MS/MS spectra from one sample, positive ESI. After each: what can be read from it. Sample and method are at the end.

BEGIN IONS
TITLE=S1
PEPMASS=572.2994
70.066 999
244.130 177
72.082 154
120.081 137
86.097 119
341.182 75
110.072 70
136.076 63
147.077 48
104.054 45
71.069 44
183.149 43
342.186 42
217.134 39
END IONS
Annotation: A weak lead: LPS 22:5, C28H46NO9P, [M+H]+. This spectrum alone may not be enough to confirm it. (p = 0.61). Retention 601 s.
Peak formulas, by exact mass: m/z 70.066 C4H8N+; m/z 72.082 C4H10N+; m/z 86.097 C5H12N+; m/z 120.081 C8H10N+; m/z 136.076 C8H10NO+

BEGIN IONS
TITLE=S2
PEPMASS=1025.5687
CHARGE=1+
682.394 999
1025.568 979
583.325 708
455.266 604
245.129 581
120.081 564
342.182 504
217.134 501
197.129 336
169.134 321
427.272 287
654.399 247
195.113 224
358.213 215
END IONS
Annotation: Tentative composition C50H77N10O13+. (p = 0.51). Retention 601 s.
Peak formulas, by exact mass: m/z 120.081 C8H10N+; m/z 169.134 C9H17N2O+; m/z 195.113 C10H15N2O2+; m/z 197.129 C10H17N2O2+; m/z 217.134 C13H17N2O+; m/z 245.129 C14H17N2O2+; m/z 342.182 C19H24N3O3+; m/z 358.213 C20H28N3O3+; m/z 1025.568 precursor

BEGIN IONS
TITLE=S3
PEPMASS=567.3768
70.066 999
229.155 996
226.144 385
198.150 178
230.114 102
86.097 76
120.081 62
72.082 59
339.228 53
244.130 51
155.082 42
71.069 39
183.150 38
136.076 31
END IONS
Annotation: Tentative composition C29H51N4O7+. (p = 0.65). Retention 602 s.
Peak formulas, by exact mass: m/z 70.066 C4H8N+; m/z 72.082 C4H10N+; m/z 86.097 C5H12N+; m/z 120.081 C8H10N+; m/z 155.082 C7H11N2O2+; m/z 198.150 C11H20NO2+; m/z 226.144 C12H20NO3+; m/z 229.155 C11H21N2O3+; m/z 230.114 C9H16N3O4+; m/z 244.130 C10H18N3O4+; m/z 339.228 C18H31N2O4+

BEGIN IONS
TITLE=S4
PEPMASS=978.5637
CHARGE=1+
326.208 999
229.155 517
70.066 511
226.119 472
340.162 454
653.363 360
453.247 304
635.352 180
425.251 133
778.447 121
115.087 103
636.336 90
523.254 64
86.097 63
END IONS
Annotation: Ion C45H76N11O13+, likely [M+H]+ of C45H75N11O13; structure open. (p = 0.75). Retention 602 s.
Peak formulas, by exact mass: m/z 70.066 C4H8N+; m/z 86.097 C5H12N+; m/z 115.087 C5H11N2O+; m/z 226.119 C10H16N3O3+; m/z 229.155 C11H21N2O3+; m/z 326.208 C16H28N3O4+; m/z 636.336 C28H50N3O13+; m/z 778.447 C36H60N9O10+

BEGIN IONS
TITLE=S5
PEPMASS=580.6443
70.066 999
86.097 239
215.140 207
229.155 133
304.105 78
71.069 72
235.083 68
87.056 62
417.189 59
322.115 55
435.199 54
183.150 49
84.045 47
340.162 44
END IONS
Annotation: Low-mass fragments fit 87.056 C3H7N2O+, 86.097 C5H12N+. Retention 603 s.

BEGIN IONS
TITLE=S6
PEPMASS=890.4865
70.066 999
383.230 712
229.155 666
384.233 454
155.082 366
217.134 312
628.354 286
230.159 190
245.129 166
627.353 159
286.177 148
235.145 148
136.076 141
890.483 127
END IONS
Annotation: Tentative composition C46H65N8O10+. The selected precursor is its M+1 isotope peak. (p = 0.69). Retention 604 s.

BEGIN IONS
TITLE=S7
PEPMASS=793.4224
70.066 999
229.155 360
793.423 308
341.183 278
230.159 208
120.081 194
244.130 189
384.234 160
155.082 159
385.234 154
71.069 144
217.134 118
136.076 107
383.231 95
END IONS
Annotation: Low-mass fragments fit 155.082 C7H11N2O2+, 136.076 C8H10NO+, 120.081 C8H10N+. Retention 605 s.

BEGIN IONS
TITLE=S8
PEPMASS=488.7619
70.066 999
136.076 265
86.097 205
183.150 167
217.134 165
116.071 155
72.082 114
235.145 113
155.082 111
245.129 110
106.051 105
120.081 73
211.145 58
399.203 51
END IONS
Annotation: Low-mass fragments fit 155.082 C7H11N2O2+, 136.076 C8H10NO+, 120.081 C8H10N+, 116.071 C5H10NO2+, 106.051 C3H8NO3+, 86.097 C5H12N+. Retention 605 s.

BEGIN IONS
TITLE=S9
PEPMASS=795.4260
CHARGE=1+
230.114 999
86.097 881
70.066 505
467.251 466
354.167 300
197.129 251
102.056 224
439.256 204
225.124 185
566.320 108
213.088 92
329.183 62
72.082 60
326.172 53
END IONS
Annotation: Ion C36H59N8O12+, likely [M+H]+ of C36H58N8O12; structure open. (p = 0.89). Retention 606 s.
Peak formulas, by exact mass: m/z 70.066 C4H8N+; m/z 72.082 C4H10N+; m/z 86.097 C5H12N+; m/z 102.056 C4H8NO2+; m/z 197.129 C10H17N2O2+; m/z 213.088 C9H13N2O4+; m/z 225.124 C11H17N2O3+; m/z 230.114 C9H16N3O4+; m/z 326.172 C15H24N3O5+; m/z 329.183 C14H25N4O5+; m/z 354.167 C16H24N3O6+

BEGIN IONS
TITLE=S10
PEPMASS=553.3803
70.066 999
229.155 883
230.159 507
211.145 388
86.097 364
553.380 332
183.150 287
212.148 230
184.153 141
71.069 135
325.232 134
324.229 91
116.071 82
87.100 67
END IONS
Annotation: Ion C28H50N5O6+, likely [M+H]+ of C28H49N5O6; structure open. The selected precursor is its M+1 isotope peak. (p = 0.92). Retention 607 s.

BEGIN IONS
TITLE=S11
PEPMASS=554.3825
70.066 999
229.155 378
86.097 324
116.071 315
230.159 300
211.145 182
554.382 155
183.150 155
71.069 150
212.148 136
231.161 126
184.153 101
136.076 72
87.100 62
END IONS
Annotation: Low-mass fragments fit 136.076 C8H10NO+, 116.071 C5H10NO2+, 86.097 C5H12N+. Retention 607 s.

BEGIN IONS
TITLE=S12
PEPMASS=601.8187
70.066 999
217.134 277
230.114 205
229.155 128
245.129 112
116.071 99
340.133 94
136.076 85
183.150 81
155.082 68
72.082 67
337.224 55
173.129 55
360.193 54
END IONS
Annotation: Low-mass fragments fit 173.129 C8H17N2O2+, 155.082 C7H11N2O2+, 136.076 C8H10NO+, 116.071 C5H10NO2+. Retention 607 s.

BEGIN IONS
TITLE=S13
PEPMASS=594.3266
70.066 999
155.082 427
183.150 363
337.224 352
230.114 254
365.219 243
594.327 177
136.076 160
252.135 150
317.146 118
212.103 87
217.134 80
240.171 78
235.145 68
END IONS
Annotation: Tentatively CCC(C)C(NC(=O)C1CCCN1C(=O)CNC(=O)C1CCCN1)C(=O)N1CCCC1C(=O)NC(CC(N)=O)C(=O)O or a related isomer (C27H43N7O8, [M+H]+). (p = 0.52). Retention 608 s.
Peak formulas, by exact mass: m/z 70.066 C4H8N+; m/z 136.076 C8H10NO+; m/z 155.082 C7H11N2O2+; m/z 183.150 C10H19N2O+; m/z 212.103 C9H14N3O3+; m/z 217.134 C13H17N2O+; m/z 230.114 C9H16N3O4+; m/z 235.145 C13H19N2O2+; m/z 240.171 C12H22N3O2+; m/z 252.135 C12H18N3O3+; m/z 317.146 C12H21N4O6+; m/z 594.327 precursor
Chance of each structure for C27H43N7O8 [M+H]+: CCC(C)C(NC(=O)C1CCCN1C(=O)CNC(=O)C1CCCN1)C(=O)N1CCCC1C(=O)NC(CC(N)=O)C(=O)O: 0.35; something else: 0.65

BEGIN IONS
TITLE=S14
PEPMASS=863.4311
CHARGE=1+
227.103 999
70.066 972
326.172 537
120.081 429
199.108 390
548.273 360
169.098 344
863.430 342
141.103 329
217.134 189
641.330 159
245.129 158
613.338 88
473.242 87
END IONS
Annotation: Ion C43H59N8O11+, likely [M+H]+ of C43H58N8O11; structure open. (p = 0.88). Retention 608 s.
Peak formulas, by exact mass: m/z 70.066 C4H8N+; m/z 120.081 C8H10N+; m/z 141.103 C7H13N2O+; m/z 169.098 C8H13N2O2+; m/z 199.108 C9H15N2O3+; m/z 217.134 C13H17N2O+; m/z 227.103 C10H15N2O4+; m/z 245.129 C14H17N2O2+; m/z 326.172 C15H24N3O5+; m/z 548.273 C26H38N5O8+; m/z 641.330 C32H45N6O8+; m/z 863.430 precursor

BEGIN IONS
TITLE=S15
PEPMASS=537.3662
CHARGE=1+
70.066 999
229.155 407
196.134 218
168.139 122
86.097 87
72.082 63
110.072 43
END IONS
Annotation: Tentative composition C28H49N4O6+. (p = 0.89). Retention 609 s.
Peak formulas, by exact mass: m/z 70.066 C4H8N+; m/z 72.082 C4H10N+; m/z 86.097 C5H12N+; m/z 110.072 C5H8N3+; m/z 168.139 C10H18NO+; m/z 196.134 C11H18NO2+; m/z 229.155 C11H21N2O3+

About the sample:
Source: Pseudomonas frederiksbergensis
MS platform: Q Exactive
Preparation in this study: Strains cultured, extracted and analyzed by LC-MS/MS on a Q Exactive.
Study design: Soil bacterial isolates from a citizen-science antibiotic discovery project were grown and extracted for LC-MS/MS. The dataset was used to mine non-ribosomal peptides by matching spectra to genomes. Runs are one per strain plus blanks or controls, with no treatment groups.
Sample metadata: strain: OS210
Study: Tiny Earth JGI strains Batch 1
Tags: Tiny Earth, JGI, Antibiotic Discovery
